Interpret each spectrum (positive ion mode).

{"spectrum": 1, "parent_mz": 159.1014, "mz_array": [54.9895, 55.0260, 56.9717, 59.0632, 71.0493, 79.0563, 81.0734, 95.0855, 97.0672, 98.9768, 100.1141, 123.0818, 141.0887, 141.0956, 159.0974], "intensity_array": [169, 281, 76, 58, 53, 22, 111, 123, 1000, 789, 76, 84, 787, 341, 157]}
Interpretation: Ion formula probably C8H15O3+. Much of the strong signal is not assigned to this ion. Observed at 17.9 min.

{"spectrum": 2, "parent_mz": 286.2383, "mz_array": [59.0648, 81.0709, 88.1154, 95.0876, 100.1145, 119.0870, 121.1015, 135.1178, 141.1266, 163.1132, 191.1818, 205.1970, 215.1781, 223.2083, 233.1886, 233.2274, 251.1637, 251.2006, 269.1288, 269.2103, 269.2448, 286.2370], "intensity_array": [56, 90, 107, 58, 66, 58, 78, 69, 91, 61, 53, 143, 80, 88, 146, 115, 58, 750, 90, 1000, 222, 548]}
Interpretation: Ion formula probably C16H32NO3+. (p = 0.80). Observed at 18.0 min.
Assigned peaks: 286.2370 precursor; 269.2103 C16H29O3+; 251.2006 C16H27O2+; 233.1886 C16H25O+; 215.1781 C16H23+; 205.1970 C15H25+; 141.1266 C9H17O+; 135.1178 C10H15+; 121.1015 C9H13+; 119.0870 C9H11+; 81.0709 C6H9+

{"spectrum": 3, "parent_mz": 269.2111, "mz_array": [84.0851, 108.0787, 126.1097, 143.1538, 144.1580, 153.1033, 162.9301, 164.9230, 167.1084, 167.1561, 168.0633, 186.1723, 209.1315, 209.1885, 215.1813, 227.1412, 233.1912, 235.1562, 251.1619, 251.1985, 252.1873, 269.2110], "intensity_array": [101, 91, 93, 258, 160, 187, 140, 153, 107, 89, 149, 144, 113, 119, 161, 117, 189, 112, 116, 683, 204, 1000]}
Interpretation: Ion formula probably C16H29O3+. Observed at 18.0 min.

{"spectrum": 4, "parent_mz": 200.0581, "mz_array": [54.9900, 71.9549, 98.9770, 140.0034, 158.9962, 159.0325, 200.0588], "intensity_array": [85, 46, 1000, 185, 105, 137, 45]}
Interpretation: Probably not a sample metabolite as such: calcium adduct ion, CaC7H14NO3+. (p = 0.58). Observed at 18.0 min.

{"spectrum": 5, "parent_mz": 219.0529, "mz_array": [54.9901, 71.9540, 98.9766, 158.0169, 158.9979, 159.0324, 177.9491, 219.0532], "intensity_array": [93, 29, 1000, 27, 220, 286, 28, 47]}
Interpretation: Likely metal adduct ion. (p = 0.60). Observed at 18.0 min.

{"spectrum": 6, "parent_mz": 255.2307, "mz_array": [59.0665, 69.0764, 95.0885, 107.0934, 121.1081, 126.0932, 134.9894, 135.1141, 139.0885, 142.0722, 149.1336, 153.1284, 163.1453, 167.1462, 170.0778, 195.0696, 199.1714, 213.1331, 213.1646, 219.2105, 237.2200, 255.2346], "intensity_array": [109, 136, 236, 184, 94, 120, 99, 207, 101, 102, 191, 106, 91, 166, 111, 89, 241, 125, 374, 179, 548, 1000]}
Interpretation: Composition C16H31O2+; not identified further. Observed at 18.0 min.

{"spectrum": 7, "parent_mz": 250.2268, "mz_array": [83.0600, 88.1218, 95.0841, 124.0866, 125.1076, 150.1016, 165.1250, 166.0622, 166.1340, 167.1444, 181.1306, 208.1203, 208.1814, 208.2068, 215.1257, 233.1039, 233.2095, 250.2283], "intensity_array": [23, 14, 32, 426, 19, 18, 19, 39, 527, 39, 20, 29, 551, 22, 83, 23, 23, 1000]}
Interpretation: C15H28N3+; most likely C15H27N3 as [M+H]+. No structure assigned. (p = 0.86). Observed at 18.2 min.
Assigned peaks: 250.2283 precursor; 208.1814 C12H22N3+; 166.1340 C9H16N3+; 124.0866 C6H10N3+; 83.0600 C4H7N2+

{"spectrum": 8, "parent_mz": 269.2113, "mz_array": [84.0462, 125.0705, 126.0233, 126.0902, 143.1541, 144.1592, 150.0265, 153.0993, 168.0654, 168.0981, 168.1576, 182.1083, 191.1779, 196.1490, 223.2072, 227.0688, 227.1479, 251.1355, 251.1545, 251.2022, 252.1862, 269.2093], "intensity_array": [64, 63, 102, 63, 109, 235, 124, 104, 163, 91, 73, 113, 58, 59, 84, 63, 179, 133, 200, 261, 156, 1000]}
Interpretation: Neutral losses: NH3 to 252.1862, H2O to 251.2022, CH2O2 to 223.2072. No confident formula. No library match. Observed at 18.2 min.

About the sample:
Species: Homo sapiens
Sample: method: positive ion mode; dose: 1 uM; material: white adipose tissue; time: 7 days
Dataset: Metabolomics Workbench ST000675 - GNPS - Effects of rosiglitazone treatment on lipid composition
